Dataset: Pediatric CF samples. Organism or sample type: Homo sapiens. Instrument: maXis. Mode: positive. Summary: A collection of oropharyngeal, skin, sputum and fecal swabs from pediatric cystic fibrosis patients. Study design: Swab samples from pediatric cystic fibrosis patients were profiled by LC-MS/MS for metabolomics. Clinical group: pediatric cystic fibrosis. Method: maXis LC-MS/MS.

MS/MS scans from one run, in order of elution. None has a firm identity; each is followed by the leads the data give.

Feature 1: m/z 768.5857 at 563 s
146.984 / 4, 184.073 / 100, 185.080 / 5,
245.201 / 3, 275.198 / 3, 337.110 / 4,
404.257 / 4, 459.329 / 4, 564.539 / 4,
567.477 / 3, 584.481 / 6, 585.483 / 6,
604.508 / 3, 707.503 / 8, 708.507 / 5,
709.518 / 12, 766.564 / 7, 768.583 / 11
Tentative composition C44H83NO7P+.
Peaks: 184.073 C5H15NO4P+; 185.080 C9H13O4+; 584.481 C34H67NO4P+ loss of C10H16O3; 709.518 C41H74O7P+ loss of C3H9N; 768.583 C44H83NO7P+ (precursor)

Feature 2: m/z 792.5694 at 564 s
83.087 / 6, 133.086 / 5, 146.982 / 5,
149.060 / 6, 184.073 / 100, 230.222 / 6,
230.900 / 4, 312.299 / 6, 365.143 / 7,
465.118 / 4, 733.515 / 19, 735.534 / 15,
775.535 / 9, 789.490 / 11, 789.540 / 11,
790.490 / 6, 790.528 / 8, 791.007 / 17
Tentative composition C42H83NO10P+.
Peaks: 149.060 C9H9O2+; 184.073 C5H15NO4P+

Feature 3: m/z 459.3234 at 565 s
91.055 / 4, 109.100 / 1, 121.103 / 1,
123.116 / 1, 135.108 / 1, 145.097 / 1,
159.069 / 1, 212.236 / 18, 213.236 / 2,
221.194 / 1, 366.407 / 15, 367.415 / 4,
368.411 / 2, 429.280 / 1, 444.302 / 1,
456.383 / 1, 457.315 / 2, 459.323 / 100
Small ions: 145.097 C6H13N2O2+, 123.116 C9H15+.

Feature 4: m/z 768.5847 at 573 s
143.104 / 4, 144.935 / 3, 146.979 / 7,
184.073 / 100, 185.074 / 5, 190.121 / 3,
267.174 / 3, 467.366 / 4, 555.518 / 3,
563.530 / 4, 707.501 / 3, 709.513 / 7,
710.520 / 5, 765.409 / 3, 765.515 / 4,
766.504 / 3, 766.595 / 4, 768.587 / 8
Tentative composition C44H83NO7P+. This scan alone may not settle the call.
Peaks: 184.073 C5H15NO4P+; 709.513 C41H74O7P+ loss of C3H9N; 768.587 C44H83NO7P+ (precursor)

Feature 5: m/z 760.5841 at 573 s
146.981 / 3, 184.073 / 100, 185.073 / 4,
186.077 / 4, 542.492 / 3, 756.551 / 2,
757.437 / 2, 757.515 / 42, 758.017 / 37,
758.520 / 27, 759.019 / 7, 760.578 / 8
[M+H]+ of PC 34:1, C42H82NO8P. Some main peaks are unassigned, so the spectrum may be mixed.

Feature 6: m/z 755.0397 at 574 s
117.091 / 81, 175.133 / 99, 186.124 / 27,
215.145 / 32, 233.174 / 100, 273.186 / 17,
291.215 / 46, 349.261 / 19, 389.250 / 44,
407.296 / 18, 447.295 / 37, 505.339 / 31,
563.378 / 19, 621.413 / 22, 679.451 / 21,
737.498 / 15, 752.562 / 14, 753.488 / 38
Small ions: 117.091 C6H13O2+.

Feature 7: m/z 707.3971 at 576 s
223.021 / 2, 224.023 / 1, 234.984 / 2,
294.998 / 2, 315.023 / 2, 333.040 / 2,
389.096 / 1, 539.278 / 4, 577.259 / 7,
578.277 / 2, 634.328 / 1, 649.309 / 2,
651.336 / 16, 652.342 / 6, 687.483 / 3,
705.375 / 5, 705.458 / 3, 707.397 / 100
Losses from the precursor: C4H8 to 651.336.

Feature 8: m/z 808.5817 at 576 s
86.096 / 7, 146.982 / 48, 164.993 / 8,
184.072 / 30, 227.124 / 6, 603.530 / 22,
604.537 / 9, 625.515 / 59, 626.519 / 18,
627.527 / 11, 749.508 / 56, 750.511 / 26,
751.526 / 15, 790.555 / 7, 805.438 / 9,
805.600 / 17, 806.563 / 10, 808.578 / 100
Ion formula C44H84NNaO8P+; adduct and structure open. Likely class: Glycerophospholipids.
Peaks: 86.096 C5H12N+; 146.982 C2H5NaO4P+; 164.993 C2H7NaO5P+; 184.072 C9H12O4+•; 227.124 C10H20NaO4+; 749.508 C41H75NaO8P+ loss of C3H9N; 808.578 C44H84NNaO8P+ (precursor)

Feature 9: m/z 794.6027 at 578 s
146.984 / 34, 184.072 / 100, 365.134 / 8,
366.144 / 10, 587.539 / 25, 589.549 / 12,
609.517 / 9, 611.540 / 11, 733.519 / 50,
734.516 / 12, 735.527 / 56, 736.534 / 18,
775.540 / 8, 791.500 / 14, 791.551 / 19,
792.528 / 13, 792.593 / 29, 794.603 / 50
Ion C46H85NO7P+, likely [M+H]+ of C46H84NO7P; structure open.
Peaks: 146.984 C4H4O4P+; 184.072 C5H15NO4P+; 366.144 C18H25NO5P+; 587.539 C39H71O3+; 609.517 C34H74O6P+ loss of C12H11NO; 611.540 C41H71O3+ loss of C5H14NO4P; 735.527 C43H76O7P+ loss of C3H9N; 736.534 C43H77O7P+•; 794.603 C46H85NO7P+ (precursor)

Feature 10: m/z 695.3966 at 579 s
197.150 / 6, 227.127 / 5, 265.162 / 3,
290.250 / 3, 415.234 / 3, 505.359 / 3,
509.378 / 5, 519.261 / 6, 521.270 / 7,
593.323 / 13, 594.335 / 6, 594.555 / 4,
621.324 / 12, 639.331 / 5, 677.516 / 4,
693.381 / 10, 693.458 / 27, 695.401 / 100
No annotation.

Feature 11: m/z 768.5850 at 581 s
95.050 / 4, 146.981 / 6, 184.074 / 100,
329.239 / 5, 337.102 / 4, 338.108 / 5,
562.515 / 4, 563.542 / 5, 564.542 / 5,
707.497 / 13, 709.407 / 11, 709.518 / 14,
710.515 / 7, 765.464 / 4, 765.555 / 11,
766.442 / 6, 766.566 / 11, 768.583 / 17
Tentative composition C44H83NO7P+.

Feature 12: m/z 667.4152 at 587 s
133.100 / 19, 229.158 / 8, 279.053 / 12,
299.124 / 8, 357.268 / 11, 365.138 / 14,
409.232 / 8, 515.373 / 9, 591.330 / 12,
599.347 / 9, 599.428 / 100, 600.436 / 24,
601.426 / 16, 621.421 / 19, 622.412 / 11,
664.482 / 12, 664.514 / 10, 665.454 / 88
Tentative composition C38H60NaO8+. This scan alone may not settle the call.

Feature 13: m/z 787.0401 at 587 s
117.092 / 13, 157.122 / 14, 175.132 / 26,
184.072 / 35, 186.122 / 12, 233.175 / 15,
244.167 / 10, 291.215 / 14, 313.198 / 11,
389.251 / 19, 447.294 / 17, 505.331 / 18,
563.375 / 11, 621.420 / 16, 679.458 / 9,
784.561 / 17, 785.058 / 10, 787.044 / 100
Not annotated.

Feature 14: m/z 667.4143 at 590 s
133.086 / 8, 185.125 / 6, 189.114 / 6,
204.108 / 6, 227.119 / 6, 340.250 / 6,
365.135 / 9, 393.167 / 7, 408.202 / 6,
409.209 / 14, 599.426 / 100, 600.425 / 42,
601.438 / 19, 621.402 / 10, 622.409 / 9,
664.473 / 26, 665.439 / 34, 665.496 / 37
Tentative composition C38H60NaO8+. This scan alone may not settle the call. Some main peaks are unassigned, so the spectrum may be mixed.

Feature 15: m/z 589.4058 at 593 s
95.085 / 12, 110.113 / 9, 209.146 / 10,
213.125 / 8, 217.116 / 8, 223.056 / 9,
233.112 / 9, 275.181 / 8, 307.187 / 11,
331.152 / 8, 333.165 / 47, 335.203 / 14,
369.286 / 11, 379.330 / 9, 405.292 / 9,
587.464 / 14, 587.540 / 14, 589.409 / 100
Small ions: 95.085 C7H11+.
